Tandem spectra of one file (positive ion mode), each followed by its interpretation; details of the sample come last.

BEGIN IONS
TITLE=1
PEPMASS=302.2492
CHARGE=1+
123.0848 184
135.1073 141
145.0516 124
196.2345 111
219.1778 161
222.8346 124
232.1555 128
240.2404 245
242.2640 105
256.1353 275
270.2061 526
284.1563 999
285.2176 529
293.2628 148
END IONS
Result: Ion formula probably C18H33NNaO+. Another ion of the same compound would help confirm this. Much of the strong signal is not assigned to this ion. Retention 19.8 min.

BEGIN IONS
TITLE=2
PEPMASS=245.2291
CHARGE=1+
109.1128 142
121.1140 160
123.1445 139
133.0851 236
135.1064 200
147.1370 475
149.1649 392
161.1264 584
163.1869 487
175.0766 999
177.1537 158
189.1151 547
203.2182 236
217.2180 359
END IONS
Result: Ion formula probably C18H29+. A better scan would help confirm this. Much of the strong signal is not assigned to this ion. Retention 20.2 min.

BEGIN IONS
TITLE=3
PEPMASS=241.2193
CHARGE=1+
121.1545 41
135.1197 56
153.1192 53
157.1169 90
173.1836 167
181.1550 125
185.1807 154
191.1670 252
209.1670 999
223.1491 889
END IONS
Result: The ion is C15H29O2+. A better scan would help confirm this. Much of the strong signal is not assigned to this ion. Retention 17.9 min.

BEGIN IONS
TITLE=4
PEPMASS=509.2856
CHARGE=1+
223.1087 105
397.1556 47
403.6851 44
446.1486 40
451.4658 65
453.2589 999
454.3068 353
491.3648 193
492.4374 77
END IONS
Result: Likely formula C29H43O4P ([M+Na]+, ion C29H43NaO4P+). Another ion of the same compound would help confirm this. Retention 20.1 min.

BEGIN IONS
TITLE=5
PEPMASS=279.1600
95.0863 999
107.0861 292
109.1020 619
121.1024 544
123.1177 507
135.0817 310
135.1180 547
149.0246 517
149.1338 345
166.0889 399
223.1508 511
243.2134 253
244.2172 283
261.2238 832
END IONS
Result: Small ions: 149.1338 C11H17+, 135.1180 C10H15+, 135.0817 C9H11O+, 123.1177 C9H15+, 121.1024 C9H13+, 109.1020 C8H13+, 107.0861 C8H11+, 95.0863 C7H11+. No formula scored well. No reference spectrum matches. Retention 20.4 min.

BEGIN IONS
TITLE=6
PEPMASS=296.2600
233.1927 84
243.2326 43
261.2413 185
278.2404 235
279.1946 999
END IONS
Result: Ion formula probably C18H34NO2+. Much of the strong signal is not assigned to this ion. Retention 18.0 min.

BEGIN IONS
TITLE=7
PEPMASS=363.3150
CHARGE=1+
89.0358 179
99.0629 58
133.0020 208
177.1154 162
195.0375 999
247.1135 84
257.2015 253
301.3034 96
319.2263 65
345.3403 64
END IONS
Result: The ion is C20H43O5+. A better scan would help confirm this. Much of the strong signal is not assigned to this ion. Retention 17.9 min.

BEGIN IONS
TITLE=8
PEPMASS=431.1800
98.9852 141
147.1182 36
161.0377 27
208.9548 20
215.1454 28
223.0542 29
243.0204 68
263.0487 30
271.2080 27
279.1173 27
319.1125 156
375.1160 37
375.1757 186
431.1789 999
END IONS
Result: Mass differences fit C4H8 to 375.1160. Small ions: 147.1182 C11H15+. No formula scored well. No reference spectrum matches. Retention 20.1 min.

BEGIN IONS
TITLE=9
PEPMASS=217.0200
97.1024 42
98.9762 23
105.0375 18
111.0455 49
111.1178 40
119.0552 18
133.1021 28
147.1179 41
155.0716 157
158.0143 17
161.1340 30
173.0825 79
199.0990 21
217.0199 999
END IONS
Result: No formula scored well. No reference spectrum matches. Retention 20.7 min.

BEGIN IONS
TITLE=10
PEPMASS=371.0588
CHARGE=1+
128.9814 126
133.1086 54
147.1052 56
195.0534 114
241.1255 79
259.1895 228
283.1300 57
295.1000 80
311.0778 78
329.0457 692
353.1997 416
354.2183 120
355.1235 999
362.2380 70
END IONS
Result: Reads as metal adduct ion. A better scan would help confirm this. Retention 20.5 min.

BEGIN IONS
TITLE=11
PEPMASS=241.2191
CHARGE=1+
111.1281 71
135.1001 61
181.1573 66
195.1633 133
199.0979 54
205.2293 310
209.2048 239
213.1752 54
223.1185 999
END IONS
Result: Ion formula probably C15H29O2+. A better scan would help confirm this. Much of the strong signal is not assigned to this ion. Retention 20.4 min.

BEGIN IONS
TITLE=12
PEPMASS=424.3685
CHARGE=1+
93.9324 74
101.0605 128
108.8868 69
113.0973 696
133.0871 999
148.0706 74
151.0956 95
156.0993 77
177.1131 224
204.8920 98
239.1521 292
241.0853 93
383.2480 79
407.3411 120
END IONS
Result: Mass differences fit NH3 to 407.3411. Small ions: 113.0973 C7H13O+. No formula scored well. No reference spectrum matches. Retention 18.0 min.

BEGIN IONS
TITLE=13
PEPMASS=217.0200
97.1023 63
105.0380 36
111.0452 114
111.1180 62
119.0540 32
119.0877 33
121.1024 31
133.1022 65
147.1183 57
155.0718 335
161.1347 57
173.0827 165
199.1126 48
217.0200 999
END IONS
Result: No formula scored well. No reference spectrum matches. Retention 17.9 min.

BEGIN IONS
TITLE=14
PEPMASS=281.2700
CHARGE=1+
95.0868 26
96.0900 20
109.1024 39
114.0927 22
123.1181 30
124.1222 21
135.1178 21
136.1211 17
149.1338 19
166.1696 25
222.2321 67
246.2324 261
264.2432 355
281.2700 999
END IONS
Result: The ion is C18H34NO+. The selected precursor is its M+1 isotope peak. Retention 20.6 min.

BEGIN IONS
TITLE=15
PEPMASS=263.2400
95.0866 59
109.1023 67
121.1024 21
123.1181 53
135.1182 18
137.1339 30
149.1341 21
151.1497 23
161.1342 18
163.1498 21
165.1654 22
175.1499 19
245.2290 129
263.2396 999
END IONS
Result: Likely the lipid FA 18:2 (C18H32O2, [M+H-H2O]+). Retention 20.3 min.
Fragment ions: 95.0866 = C7H11+; 109.1023 = C8H13+; 121.1024 = C9H13+; 123.1181 = C9H15+; 135.1182 = C10H15+; 137.1339 = C10H17+; 149.1341 = C11H17+; 151.1497 = C11H19+; 161.1342 = C12H17+; 163.1498 = C12H19+; 165.1654 = C12H21+; 175.1499 = C13H19+; 245.2290 = C18H29+; 263.2396 = precursor

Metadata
Species: Mus musculus
MS platform: LTQ Orbitrap Velos
Preparation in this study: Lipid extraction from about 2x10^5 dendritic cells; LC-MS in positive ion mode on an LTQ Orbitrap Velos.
Time: 4 h
Treatment: West Nile virus wild type (WNV-NY)
Method: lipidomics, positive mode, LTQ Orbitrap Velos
Material: dendritic cells
Title: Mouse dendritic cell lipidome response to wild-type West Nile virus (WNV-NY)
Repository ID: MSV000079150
